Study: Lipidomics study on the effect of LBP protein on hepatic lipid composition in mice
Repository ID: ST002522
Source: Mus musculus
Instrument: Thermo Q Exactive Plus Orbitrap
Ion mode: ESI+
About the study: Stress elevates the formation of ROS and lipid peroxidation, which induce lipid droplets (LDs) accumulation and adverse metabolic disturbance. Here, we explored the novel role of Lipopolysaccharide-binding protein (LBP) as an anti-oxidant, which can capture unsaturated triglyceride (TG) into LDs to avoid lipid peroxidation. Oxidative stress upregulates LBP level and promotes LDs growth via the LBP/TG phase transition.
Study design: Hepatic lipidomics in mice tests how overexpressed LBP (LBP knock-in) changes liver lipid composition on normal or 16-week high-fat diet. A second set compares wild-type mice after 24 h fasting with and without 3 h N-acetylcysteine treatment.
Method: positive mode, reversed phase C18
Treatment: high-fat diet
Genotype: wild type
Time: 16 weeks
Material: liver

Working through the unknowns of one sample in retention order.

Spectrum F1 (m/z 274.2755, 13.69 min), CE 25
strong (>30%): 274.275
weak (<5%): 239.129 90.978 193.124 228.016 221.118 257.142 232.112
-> Ion formula probably C16H36NO2+. This scan alone may not settle the call.

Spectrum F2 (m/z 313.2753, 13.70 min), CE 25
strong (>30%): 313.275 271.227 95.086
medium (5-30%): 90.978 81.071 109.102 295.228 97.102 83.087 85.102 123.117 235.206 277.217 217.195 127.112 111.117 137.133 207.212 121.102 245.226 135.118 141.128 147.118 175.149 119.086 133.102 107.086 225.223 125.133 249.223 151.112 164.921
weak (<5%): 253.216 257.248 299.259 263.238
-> Assigned ions: 109.102 C8H13+, 97.102 C7H13+, 95.086 C7H11+, 81.071 C6H9+. Ion formula C19H37O3+; adduct and structure open. Confidence 0.99.

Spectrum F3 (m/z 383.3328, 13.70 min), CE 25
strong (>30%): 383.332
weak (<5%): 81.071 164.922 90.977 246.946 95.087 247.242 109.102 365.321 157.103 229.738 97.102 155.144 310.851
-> Assigned ions: 157.103 C12H13+, 155.144 C10H19O+, 109.102 C8H13+, 97.102 C7H13+, 95.087 C7H11+, 81.071 C6H9+. Ion formula C27H43O+; adduct and structure open.
